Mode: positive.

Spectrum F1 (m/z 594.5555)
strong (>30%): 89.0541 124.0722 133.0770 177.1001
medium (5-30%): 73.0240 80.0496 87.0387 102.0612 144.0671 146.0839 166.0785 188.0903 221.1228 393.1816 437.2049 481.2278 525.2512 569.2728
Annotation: Low-mass fragments fit 133.0770 C8H9N2+, 80.0496 C5H6N+. Eluted at 186 s.

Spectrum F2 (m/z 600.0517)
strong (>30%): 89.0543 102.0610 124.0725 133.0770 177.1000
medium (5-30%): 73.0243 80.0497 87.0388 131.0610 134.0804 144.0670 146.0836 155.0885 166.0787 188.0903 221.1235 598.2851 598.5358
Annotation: Low-mass fragments fit 133.0770 C8H9N2+, 131.0610 C8H7N2+, 80.0497 C5H6N+. Eluted at 186 s.

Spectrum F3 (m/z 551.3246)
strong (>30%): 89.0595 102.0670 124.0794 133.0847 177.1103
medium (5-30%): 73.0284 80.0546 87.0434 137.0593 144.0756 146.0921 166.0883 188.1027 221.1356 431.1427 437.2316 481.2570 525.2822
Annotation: Low-mass fragments fit 89.0595 C4H9O2+, 73.0284 C3H5O2+. Possible markers: 89.0595 (polyethylene glycol unit). Eluted at 204 s.

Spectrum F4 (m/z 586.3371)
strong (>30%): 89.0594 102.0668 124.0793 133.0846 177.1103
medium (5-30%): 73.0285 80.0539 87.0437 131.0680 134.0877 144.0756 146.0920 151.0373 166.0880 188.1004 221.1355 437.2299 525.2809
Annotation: Low-mass fragments fit 102.0668 C3H8N3O+, 89.0594 C4H9O2+, 73.0285 C3H5O2+. Possible markers: 89.0594 (polyethylene glycol unit). Eluted at 204 s.

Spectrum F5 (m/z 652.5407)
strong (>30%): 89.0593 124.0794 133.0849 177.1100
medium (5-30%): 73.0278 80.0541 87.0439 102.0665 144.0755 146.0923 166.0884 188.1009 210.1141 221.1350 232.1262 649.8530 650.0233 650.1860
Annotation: Low-mass fragments fit 146.0923 C5H12N3O2+, 102.0665 C3H8N3O+, 87.0439 C4H7O2+. Eluted at 205 s.

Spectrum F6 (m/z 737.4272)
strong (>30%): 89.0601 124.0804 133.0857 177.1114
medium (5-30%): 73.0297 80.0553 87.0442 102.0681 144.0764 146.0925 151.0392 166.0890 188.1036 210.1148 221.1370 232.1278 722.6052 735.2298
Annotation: Low-mass fragments fit 146.0925 C5H12N3O2+, 89.0601 C4H9O2+, 87.0442 C4H7O2+. Possible markers: 89.0601 (polyethylene glycol unit). Eluted at 207 s.

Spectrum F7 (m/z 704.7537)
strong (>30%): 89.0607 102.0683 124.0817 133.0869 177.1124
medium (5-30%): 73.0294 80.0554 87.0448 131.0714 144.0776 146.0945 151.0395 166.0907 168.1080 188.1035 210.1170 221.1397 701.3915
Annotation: Low-mass fragments fit 144.0776 C5H10N3O2+, 133.0869 C6H13O3+, 131.0714 C6H11O3+, 89.0607 C4H9O2+, 87.0448 C4H7O2+, 73.0294 C3H5O2+. Possible markers: 133.0869 (polyethylene glycol unit), 89.0607 (polyethylene glycol unit). Eluted at 212 s.

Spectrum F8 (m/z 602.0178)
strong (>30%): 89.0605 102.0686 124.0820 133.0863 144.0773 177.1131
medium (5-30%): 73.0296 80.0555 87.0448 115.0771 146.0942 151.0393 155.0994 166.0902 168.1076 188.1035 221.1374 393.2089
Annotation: Low-mass fragments fit 144.0773 C5H10N3O2+, 89.0605 C4H9O2+, 87.0448 C4H7O2+. Possible markers: 89.0605 (polyethylene glycol unit). Eluted at 215 s.

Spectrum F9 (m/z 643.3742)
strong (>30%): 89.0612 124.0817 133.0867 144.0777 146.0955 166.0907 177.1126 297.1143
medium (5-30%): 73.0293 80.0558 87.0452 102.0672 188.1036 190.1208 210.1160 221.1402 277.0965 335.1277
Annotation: Low-mass fragments fit 133.0867 C6H13O3+, 73.0293 C3H5O2+. Possible markers: 133.0867 (polyethylene glycol unit). Eluted at 235 s.

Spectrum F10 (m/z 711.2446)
strong (>30%): 133.0864 [C6H13O3+] 151.0393 [C8H7O3+]
medium (5-30%): 73.0299 87.0447 [C4H7O2+] 89.0608 [C4H9O2+] 102.0684 124.0800 137.0617 144.0773 163.0390 [C9H7O3+] 166.0882 177.1120 [C8H17O4+] 188.1053 210.1150 489.1567 [C28H25O8+] 696.3877 708.2814 709.2889
Annotation: Best ion formula, uncertain: C40H39O12+. Another ion of the same compound would help confirm this. (p = 0.68). Eluted at 238 s.

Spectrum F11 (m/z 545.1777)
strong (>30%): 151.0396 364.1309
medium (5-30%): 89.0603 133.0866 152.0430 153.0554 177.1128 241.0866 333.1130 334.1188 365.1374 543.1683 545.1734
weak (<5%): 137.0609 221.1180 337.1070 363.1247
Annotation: Ranked ion formulas (unconfirmed): C26H29N2O11+, score 0.26. Low-mass fragments fit 153.0554 C8H9O3+, 133.0866 C6H13O3+, 89.0603 C4H9O2+. Eluted at 249 s.

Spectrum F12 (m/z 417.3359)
strong (>30%): 137.0602 [C8H9O2+]
medium (5-30%): 138.0657 177.0913 [C11H13O2+] 207.1018 [C12H15O3+] 217.1250 321.2096 339.2217
weak (<5%): 163.0751 417.3371 [C27H45O3+ (precursor)]
Annotation: Best ion formula, uncertain: C27H45O3+. (p = 0.88). Eluted at 337 s.

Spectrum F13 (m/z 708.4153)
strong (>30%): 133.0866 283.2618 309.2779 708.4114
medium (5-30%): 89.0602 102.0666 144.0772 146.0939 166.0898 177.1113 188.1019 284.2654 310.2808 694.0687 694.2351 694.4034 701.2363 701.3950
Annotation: Low-mass fragments fit 144.0772 C5H10N3O2+, 133.0866 C6H13O3+, 102.0666 C3H8N3O+, 89.0602 C4H9O2+. Possible markers: 133.0866 (polyethylene glycol unit), 89.0602 (polyethylene glycol unit). Eluted at 358 s.

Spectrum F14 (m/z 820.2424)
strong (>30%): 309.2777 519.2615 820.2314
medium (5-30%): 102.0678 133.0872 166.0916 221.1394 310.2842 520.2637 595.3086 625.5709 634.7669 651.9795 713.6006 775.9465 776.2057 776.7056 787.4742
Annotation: Low-mass fragments fit 133.0872 C6H13O3+. Possible markers: 133.0872 (polyethylene glycol unit). Eluted at 369 s.

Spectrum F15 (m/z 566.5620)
strong (>30%): 184.1705 [C11H22NO+] 566.5616 [C35H72N3O2+ (precursor)]
medium (5-30%): 142.9391 185.1738 366.3751 [C24H48NO+] 551.5281
weak (<5%): 255.2434 [C15H31N2O+] 548.5423 549.5422
Annotation: C35H72N3O2+; most likely C35H71N3O2 as [M+H]+. No structure assigned. Class: Fatty Acyls. (p = 0.84). Eluted at 416 s.
Possible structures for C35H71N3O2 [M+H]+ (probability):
CCCCCCCCCCCCCCCCCCCC(=O)NCCCCNCCCNC(=O)CCCCCCC (in silico) 14%
none of these 86%

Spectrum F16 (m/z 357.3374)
strong (>30%): 81.0712 [C6H9+] 83.0869 [C6H11+] 93.0712 [C7H9+] 95.0863 [C7H11+] 107.0870 [C8H11+] 109.1022 [C8H13+] 121.1020 [C9H13+] 133.1019 [C10H13+] 135.1169 [C10H15+] 147.1166 [C11H15+] 149.1332 [C11H17+] 161.1332 [C12H17+ loss of C10H28O3] 163.1479 201.1648 215.1793
medium (5-30%): 97.1023 [C7H13+] 177.1641 [C13H21+ loss of C9H24O3] 261.1883
Annotation: Best ion formula, uncertain: C22H45O3+. (p = 0.80). Eluted at 419 s.
Possible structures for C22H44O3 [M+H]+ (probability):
9-hydroxydocosanoic acid, CCCCCCCCCCCCCC(O)CCCCCCCC(=O)O 8%
14-hydroxydocosanoic acid, CCCCCCCCC(O)CCCCCCCCCCCCC(=O)O 4%
none of these 88%

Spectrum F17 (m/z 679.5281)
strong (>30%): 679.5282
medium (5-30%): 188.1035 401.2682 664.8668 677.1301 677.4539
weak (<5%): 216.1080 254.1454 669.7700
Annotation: Best ion formula, uncertain: C42H72NaO5+. Another ion of the same compound would help confirm this. Eluted at 423 s.

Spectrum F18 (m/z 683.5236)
strong (>30%): 401.2675 [C23H38NaO4+] 683.5219 [C41H72NaO6+ (precursor)]
medium (5-30%): 402.2697 403.2739 623.5010 680.5302 681.5305
weak (<5%): 166.0919 177.1125
Annotation: Best ion formula, uncertain: C41H72NaO6+. Eluted at 430 s.

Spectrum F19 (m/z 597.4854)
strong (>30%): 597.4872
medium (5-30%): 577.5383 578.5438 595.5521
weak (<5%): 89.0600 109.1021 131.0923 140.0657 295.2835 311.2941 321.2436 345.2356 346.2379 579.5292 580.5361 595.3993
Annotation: Low-mass fragments fit 109.1021 C8H13+, 89.0600 C4H9O2+. Eluted at 431 s.

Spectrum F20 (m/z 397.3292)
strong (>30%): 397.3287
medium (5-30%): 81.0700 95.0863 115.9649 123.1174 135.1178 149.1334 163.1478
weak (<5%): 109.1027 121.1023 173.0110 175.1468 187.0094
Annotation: Low-mass fragments fit 149.1334 C11H17+, 135.1178 C10H15+, 123.1174 C9H15+, 121.1023 C9H13+, 95.0863 C7H11+, 81.0700 C6H9+. Eluted at 447 s.

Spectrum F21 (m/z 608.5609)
strong (>30%): 262.2535 [C18H32N+]
medium (5-30%): 133.0999 135.1171 [C10H15+] 233.2253 250.2538 [C17H32N+] 263.2577 280.2654 [C18H34NO+] 325.2147 327.2269 572.5405 [C38H70NO2+ loss of 2 H2O] 606.5032
weak (<5%): 560.5303 591.5600 605.8364
Annotation: C38H74NO4+; most likely C38H73NO4 as [M+H]+. No structure assigned. (p = 0.92). Eluted at 467 s.

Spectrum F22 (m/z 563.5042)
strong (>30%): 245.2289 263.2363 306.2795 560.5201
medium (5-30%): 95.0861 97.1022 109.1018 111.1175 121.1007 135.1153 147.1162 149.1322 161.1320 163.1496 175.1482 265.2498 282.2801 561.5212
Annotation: Best ion formula, uncertain: C36H67O4+. Some main peaks are unassigned, so the spectrum may be mixed. Eluted at 489 s.

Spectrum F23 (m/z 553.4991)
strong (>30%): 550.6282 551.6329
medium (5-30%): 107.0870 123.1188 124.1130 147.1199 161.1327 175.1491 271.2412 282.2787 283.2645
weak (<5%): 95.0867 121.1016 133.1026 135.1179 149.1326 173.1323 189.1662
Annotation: Low-mass fragments fit 161.1327 C12H17+, 124.1130 C8H14N+. Eluted at 497 s.

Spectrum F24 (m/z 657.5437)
strong (>30%): 357.2802 [C24H37O2+]
medium (5-30%): 109.1005 135.1171 [C10H15+] 191.1819 201.1639 [C15H21+] 215.1771 264.2644 265.2528 [C18H33O+] 283.2595 300.2921 321.2665 [C17H37O5+] 337.2593 355.2632 358.2827 373.2819 379.2841 636.6243 655.4907
Annotation: Tentatively CCCCCCCCC=CCCCCCCCC(=O)OC1CCC2(C)C(CCC3C2CC(O)C2(C)C(C(C)CCC(=O)O)CCC32)C1 or a related isomer (C42H72O5, [M+H]+). A better scan would help confirm this. (p = 0.56). Eluted at 503 s.
Possible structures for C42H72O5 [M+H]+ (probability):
CCCCCCCCC=CCCCCCCCC(=O)OC1CCC2(C)C(CCC3C2CC(O)C2(C)C(C(C)CCC(=O)O)CCC32)C1 20%
CCCCCCCCC=CCCCCCCCC(=O)OC1CC2CC(O)CCC2(C)C2CCC3(C)C(C(C)CCC(=O)O)CCC3C12 8%
CCCCCCCCC=CCCCCCCCC(=O)OC1CCC2(C)C(C1)CC(O)C1C2CCC2(C)C(C(C)CCC(=O)O)CCC12 (in silico) 6%
none of these 66%

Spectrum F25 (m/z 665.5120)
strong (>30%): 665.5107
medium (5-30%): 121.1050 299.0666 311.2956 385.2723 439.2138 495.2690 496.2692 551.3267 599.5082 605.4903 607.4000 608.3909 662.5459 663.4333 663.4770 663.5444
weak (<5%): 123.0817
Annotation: Neutral losses: C2H4O2 to 605.4903. Low-mass fragments fit 123.0817 C8H11O+. Eluted at 512 s.
